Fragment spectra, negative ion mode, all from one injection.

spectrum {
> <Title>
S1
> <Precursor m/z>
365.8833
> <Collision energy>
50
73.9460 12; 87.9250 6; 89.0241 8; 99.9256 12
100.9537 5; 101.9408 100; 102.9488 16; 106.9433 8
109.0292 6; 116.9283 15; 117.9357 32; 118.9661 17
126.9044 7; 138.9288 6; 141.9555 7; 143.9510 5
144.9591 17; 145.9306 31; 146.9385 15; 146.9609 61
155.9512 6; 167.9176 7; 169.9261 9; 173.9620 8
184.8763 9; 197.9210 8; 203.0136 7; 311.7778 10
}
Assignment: Reads as inorganic or metal-containing ion.

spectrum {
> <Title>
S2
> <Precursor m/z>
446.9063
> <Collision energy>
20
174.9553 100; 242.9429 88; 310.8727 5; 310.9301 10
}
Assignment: Reads as inorganic or metal-containing ion.

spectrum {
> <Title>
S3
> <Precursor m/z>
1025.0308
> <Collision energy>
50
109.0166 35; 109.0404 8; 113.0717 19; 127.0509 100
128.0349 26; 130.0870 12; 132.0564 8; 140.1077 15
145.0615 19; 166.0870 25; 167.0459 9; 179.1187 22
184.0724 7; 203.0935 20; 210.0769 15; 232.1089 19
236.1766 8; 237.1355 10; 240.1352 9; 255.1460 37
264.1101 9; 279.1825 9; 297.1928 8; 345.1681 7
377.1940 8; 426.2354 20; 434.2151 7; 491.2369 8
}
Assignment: Small ions: 145.0615 C5H9N2O3-, 140.1077 C8H14NO-, 132.0564 C7H6N3-, 130.0870 C6H12NO2-, 128.0349 C5H6NO3-, 127.0509 C5H7N2O2-, 113.0717 C5H9N2O-, 109.0404 C5H5N2O-.

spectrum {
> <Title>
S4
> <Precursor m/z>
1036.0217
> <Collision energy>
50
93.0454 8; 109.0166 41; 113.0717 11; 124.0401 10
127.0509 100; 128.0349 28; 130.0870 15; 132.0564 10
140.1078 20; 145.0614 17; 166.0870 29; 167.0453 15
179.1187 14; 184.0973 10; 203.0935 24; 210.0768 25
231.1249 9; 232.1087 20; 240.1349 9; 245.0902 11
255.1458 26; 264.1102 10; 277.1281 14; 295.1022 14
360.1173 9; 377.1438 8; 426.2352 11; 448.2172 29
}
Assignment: Small ions: 167.0453 C7H7N2O3-, 145.0614 C5H9N2O3-, 140.1078 C8H14NO-, 132.0564 C7H6N3-, 130.0870 C6H12NO2-, 128.0349 C5H6NO3-, 127.0509 C5H7N2O2-, 124.0401 C6H6NO2-, 113.0717 C5H9N2O-, 93.0454 C5H5N2-.

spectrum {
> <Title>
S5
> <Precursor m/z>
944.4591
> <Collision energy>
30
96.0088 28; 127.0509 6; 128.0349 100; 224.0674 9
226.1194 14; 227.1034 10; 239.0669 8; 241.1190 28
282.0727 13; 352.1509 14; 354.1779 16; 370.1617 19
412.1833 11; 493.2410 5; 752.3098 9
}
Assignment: Small ions: 128.0349 C5H6NO3-, 127.0509 C5H7N2O2-, 96.0088 C4H2NO2-.

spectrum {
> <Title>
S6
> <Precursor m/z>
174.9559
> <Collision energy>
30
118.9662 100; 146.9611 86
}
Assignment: Likely calcium adduct ion: CaC3H3O6-.

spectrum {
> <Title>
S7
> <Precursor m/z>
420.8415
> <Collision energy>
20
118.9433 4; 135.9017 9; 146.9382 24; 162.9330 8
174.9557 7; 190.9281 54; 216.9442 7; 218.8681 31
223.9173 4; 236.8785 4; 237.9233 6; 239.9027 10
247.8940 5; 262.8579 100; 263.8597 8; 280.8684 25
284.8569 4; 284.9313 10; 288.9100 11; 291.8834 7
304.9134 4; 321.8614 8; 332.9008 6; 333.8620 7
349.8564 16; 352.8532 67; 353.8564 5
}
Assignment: Reads as inorganic or metal-containing ion.

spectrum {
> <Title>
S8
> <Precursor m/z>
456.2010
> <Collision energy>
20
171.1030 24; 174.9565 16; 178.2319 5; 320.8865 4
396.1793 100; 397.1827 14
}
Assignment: A weak lead: LPC 9:1;O, C17H34NO8P, [M+HCOO]-.
Fragment ions: 171.1030 C9H15O3-; 396.1793 C16H31NO8P- (C2H4O2 lost)

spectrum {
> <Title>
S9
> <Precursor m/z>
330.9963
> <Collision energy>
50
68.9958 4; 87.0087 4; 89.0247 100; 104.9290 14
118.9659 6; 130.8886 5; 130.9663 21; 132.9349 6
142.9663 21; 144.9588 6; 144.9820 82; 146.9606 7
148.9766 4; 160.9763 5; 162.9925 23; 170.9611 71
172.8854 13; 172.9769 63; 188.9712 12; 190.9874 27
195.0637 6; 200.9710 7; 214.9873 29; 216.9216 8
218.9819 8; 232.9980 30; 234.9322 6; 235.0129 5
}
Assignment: Reads as inorganic or metal-containing ion.

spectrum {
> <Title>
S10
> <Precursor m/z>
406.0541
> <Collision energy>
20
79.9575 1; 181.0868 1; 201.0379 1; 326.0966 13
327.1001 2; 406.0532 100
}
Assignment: Ion formula probably C17H16N3O5S2-.
Fragment ions: 326.0966 C17H16N3O2S- (SO3 lost); 406.0532 C17H16N3O5S2- precursor
Possible structures for C17H17N3O5S2 [M-H]- (probability): O=S1c2cc(OS(=O)(=O)O)ccc2N=C(N2CCNCC2)c2ccccc21 (in silico) 7%; C=CCc1c(S(=O)(=O)O)cc(N=Nc2nc(C)c(C(C)=O)s2)c(O)c1C=C 4%; other 89%

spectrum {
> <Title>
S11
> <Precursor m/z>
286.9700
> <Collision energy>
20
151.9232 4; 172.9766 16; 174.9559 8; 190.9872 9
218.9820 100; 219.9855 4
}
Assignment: Reads as inorganic or metal-containing ion.

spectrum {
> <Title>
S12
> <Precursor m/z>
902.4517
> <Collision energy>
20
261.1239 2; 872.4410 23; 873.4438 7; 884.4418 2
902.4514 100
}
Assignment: C44H60N11O10-; most likely C44H61N11O10 as [M-H]-. No structure assigned.
Fragment ions: 261.1239 C14H17N2O3-; 872.4410 C43H58N11O9- (CH2O lost); 884.4418 C44H58N11O9- (H2O lost); 902.4514 C44H60N11O10- precursor
Possible structures for C44H61N11O10 [M-H]- (probability): [des-Arg(9)]-bradykinin, N=C(N)NCCCC(N)C(=O)N1CCCC1C(=O)N1CCCC1C(=O)NCC(=O)NC(Cc1ccccc1)C(=O)NC(CO)C(=O)N1CCCC1C(=O)NC(Cc1ccccc1)C(=O)O 48%; Bradykinin fragment 2-9, NC(N)=NCCCC(NC(=O)C(Cc1ccccc1)NC(=O)C1CCCN1C(=O)C(CO)NC(=O)C(Cc1ccccc1)NC(=O)CNC(=O)C1CCCN1C(=O)C1CCCN1)C(=O)O 5%; CC(C)CC(NC(=O)C(C)NC(=O)C(CO)NC(=O)C(Cc1cnc[nH]1)NC(=O)C(Cc1ccc(O)cc1)NC(=O)C(C)N)C(=O)N1CCCC1C(=O)NC(Cc1ccccc1)C(N)=O 4%; other 43%

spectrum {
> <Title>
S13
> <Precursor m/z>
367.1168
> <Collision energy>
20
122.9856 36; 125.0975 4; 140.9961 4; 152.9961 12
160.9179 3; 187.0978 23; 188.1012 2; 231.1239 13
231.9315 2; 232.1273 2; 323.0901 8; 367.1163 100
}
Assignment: Tentative formulas, best first: C14H24O9P-, score 0.89. The first would be C14H25O9P as [M-H]-. Under C14H24O9P-: main product ions: 323.0901 C12H20O8P-, 231.1239 C11H19O5-, 187.0978 C9H15O4-, 152.9961 C3H6O5P-, 140.9961 C2H6O5P-, 125.0975 C8H13O-, 122.9856 C2H4O4P-.

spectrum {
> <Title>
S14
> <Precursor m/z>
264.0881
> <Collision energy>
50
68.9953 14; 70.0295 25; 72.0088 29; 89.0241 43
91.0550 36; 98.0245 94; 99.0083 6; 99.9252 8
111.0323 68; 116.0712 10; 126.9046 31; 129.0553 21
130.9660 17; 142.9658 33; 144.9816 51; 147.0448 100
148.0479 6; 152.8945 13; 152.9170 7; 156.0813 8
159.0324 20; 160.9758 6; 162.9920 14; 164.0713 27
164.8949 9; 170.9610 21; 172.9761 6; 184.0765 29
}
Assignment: C13H14NO5-; most likely C13H15NO5 as [M-H]-. No structure assigned.
Fragment ions: 70.0295 C3H4NO-; 72.0088 C2H2NO2-; 89.0241 C3H5O3-; 91.0550 C7H7-; 98.0245 C4H4NO2-; 99.0083 C4H3O3-; 111.0323 C5H5NO2-•; 116.0712 C5H10NO2-; 129.0553 C6H9O3-; 147.0448 C9H7O2-; 156.0813 C11H10N-; 159.0324 C9H5NO2-•; 164.0713 C9H10NO2-; 184.0765 C12H10NO- (CH4O4 lost)
Possible structures for C13H15NO5 [M-H]- (probability): N-succinyl-phenylalanine, O=C(O)CCC(=O)NC(Cc1ccccc1)C(=O)O 45%; CC(C(=O)O)C(=O)NC(Cc1ccccc1)C(=O)O 7%; other 48%

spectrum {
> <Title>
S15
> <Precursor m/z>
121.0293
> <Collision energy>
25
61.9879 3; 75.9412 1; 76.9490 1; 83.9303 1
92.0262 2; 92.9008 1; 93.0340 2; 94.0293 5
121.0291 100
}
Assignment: Ion formula C7H5O2-; adduct and structure open.

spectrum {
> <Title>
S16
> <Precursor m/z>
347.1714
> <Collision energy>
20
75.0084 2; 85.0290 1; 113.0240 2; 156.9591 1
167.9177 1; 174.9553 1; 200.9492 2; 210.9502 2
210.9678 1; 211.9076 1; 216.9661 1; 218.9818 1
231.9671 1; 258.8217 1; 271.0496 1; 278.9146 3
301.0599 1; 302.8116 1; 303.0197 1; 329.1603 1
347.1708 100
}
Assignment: C16H27O8-; most likely C16H28O8 as [M-H]-. No structure assigned.

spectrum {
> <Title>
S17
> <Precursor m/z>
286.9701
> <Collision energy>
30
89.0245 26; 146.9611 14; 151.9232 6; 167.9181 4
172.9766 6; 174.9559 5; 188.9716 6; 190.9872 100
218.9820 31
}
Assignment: Reads as inorganic or metal-containing ion.

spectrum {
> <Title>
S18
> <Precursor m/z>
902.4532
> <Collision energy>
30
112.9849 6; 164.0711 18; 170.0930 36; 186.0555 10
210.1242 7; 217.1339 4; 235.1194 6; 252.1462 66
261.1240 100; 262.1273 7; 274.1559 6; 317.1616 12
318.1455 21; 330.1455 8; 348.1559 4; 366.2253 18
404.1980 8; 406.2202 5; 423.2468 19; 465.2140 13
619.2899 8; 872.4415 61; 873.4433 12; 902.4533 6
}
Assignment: Tentatively [des-Arg(9)]-bradykinin, N=C(N)NCCCC(N)C(=O)N1CCCC1C(=O)N1CCCC1C(=O)NCC(=O)NC(Cc1ccccc1)C(=O)NC(CO)C(=O)N1CCCC1C(=O)NC(Cc1ccccc1)C(=O)O or a related isomer (C44H61N11O10, [M-H]-). Class: Polypeptides.
Fragment ions: 164.0711 C9H10NO2-; 170.0930 C7H12N3O2-; 186.0555 C11H8NO2-; 210.1242 C10H16N3O2-; 217.1339 C13H17N2O-; 235.1194 C11H15N4O2-; 252.1462 C11H18N5O2-; 261.1240 C14H17N2O3-; 274.1559 C15H20N3O2-; 317.1616 C16H21N4O3-; 872.4415 C43H58N11O9- (CH2O lost); 902.4533 C44H60N11O10- precursor
Possible structures for C44H61N11O10 [M-H]- (probability): [des-Arg(9)]-bradykinin, N=C(N)NCCCC(N)C(=O)N1CCCC1C(=O)N1CCCC1C(=O)NCC(=O)NC(Cc1ccccc1)C(=O)NC(CO)C(=O)N1CCCC1C(=O)NC(Cc1ccccc1)C(=O)O 41%; other 59%

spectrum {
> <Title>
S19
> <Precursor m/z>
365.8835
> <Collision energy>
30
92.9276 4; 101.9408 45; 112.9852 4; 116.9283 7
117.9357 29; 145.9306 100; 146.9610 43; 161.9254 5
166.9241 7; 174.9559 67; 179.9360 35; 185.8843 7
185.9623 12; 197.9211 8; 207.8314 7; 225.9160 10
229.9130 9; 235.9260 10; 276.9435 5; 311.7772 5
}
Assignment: Reads as inorganic or metal-containing ion.

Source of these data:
Species named by the depositors: Homo sapiens
Data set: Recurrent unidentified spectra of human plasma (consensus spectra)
